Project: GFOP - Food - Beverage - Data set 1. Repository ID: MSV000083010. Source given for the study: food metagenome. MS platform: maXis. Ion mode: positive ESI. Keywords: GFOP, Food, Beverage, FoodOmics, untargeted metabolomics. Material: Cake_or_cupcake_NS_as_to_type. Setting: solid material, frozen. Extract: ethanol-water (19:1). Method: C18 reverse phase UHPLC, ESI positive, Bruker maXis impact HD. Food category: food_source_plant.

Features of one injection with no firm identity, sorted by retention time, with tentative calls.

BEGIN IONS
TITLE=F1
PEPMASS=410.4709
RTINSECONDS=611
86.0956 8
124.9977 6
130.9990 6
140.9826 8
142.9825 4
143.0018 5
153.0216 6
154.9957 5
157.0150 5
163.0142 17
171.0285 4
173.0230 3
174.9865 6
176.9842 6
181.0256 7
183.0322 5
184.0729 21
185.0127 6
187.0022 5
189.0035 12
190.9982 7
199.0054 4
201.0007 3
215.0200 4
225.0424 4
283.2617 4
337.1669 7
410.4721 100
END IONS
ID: Fragments with one fitting formula: 171.0285 C7H7O5+, 86.0956 C5H12N+. Formula: undetermined. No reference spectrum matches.

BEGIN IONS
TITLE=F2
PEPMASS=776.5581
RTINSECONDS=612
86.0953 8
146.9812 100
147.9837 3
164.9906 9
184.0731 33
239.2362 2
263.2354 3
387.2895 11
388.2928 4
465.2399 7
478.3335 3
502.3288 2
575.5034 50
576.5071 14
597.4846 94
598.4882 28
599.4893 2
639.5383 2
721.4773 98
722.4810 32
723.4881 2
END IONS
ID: Tentative composition C45H79NO7P+.

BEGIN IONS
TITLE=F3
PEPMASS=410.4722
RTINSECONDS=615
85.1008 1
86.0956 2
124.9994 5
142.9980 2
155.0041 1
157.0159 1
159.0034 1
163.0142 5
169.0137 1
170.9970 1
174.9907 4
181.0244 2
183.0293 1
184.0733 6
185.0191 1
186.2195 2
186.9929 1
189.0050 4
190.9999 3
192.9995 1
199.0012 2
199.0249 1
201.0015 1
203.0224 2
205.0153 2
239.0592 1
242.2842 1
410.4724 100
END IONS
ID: Fragments with one fitting formula: 86.0956 C5H12N+, 85.1008 C6H13+. Formula: undetermined. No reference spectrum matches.
